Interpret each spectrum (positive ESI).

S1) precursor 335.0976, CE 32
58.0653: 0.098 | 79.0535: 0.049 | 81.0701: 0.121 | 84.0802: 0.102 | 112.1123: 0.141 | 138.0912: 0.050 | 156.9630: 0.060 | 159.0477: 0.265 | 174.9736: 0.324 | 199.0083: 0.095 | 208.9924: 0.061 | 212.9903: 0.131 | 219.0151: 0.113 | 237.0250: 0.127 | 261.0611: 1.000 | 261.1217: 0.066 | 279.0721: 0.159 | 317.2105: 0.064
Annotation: Low-mass fragments fit 112.1123 C7H14N+, 81.0701 C6H9+, 58.0653 C3H8N+. No confident formula. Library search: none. The spectrum may be mixed. Retention 6.9 min.

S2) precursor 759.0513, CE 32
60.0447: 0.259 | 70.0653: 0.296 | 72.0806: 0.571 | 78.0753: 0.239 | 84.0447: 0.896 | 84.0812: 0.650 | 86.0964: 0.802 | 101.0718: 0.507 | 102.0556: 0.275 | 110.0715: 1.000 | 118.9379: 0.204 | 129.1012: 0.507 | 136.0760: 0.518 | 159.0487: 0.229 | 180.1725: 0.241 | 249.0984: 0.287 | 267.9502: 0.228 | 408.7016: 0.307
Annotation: Low-mass fragments fit 136.0760 C8H10NO+, 110.0715 C5H8N3+, 86.0964 C5H12N+, 84.0812 C5H10N+, 84.0447 C4H6NO+, 72.0806 C4H10N+, 70.0653 C4H8N+, 60.0447 C2H6NO+. Often a marker: 136.0760 (tyrosine immonium), 110.0715 (histidine immonium), 86.0964 (leucine or isoleucine immonium); isomers are possible. No confident formula. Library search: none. Retention 6.9 min.

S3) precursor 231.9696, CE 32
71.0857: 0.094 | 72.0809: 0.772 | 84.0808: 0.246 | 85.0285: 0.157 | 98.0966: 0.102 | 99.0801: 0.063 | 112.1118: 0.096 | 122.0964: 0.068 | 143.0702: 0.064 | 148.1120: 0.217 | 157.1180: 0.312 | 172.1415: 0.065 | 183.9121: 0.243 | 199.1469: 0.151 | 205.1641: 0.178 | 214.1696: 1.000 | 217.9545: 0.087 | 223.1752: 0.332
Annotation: Likely inorganic or metal-containing ion. A better scan would help confirm this. The spectrum may be mixed. Retention 6.9 min.

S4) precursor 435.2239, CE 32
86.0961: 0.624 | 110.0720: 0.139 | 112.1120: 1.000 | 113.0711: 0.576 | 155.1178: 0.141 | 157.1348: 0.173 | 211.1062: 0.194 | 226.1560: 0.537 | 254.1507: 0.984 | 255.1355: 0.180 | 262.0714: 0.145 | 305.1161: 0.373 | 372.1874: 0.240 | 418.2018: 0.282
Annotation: Low-mass fragments fit 155.1178 C8H15N2O+, 113.0711 C5H9N2O+, 112.1120 C7H14N+, 86.0961 C5H12N+. Often a marker: 86.0961 (leucine or isoleucine immonium); isomers are possible. No confident formula. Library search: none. Retention 6.9 min.

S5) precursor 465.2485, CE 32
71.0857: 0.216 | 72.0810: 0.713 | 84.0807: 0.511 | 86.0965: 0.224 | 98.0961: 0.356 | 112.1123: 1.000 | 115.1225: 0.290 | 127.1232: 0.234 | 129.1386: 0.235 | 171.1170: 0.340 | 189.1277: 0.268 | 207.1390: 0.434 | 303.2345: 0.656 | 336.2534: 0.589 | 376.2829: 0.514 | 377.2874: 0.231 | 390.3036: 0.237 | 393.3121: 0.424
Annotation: Low-mass fragments fit 171.1170 C13H15+, 129.1386 C7H17N2+, 127.1232 C7H15N2+, 112.1123 C7H14N+, 98.0961 C6H12N+, 86.0965 C5H12N+, 84.0807 C5H10N+, 72.0810 C4H10N+, 71.0857 C5H11+. Often a marker: 86.0965 (leucine or isoleucine immonium), 84.0807 (lysine or pipecolate immonium); isomers are possible. No confident formula. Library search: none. The spectrum may be mixed. Retention 7.0 min.

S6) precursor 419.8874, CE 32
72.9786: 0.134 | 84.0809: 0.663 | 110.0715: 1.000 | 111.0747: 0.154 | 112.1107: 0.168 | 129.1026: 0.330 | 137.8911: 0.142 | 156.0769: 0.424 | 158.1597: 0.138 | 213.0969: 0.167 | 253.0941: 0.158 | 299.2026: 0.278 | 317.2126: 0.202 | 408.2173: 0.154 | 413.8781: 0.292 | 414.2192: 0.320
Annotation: Low-mass fragments fit 156.0769 C6H10N3O2+, 129.1026 C6H13N2O+, 110.0715 C5H8N3+, 84.0809 C5H10N+. Often a marker: 110.0715 (histidine immonium), 84.0809 (lysine or pipecolate immonium); isomers are possible. No confident formula. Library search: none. Retention 7.0 min.

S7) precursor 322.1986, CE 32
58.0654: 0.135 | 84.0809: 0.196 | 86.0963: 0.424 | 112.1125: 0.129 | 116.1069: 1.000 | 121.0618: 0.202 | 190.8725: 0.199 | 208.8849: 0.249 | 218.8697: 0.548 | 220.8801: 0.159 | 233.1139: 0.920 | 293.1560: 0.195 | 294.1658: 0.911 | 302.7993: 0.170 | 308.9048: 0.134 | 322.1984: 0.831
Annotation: Ion formula C16H29NNaO4+; adduct and structure open. This ion alone may not settle the call. Retention 7.0 min.

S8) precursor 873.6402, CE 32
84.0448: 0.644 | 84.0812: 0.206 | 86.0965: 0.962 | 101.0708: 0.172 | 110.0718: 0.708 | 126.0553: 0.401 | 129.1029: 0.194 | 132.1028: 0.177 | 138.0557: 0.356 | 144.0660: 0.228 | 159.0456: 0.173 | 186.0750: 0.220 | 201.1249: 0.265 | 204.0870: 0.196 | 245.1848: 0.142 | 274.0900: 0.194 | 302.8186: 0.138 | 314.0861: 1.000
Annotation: Low-mass fragments fit 144.0660 C6H10NO3+, 129.1029 C6H13N2O+, 126.0553 C6H8NO2+, 110.0718 C5H8N3+, 101.0708 C4H9N2O+, 86.0965 C5H12N+, 84.0812 C5H10N+, 84.0448 C4H6NO+. Often a marker: 110.0718 (histidine immonium), 86.0965 (leucine or isoleucine immonium), 84.0812 (lysine or pipecolate immonium); isomers are possible. No confident formula. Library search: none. Retention 7.0 min.

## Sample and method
Organism or sample type: Homo sapiens
Instrument: Thermo Q Exactive HF-X Orbitrap
Preparation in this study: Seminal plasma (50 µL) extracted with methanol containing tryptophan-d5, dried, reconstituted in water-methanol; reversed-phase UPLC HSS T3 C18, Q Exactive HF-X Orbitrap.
Sample: clinical group: low semen quality; material: seminal plasma; birth outcome: Not-live birth; seminal quality: LSQ
Dataset: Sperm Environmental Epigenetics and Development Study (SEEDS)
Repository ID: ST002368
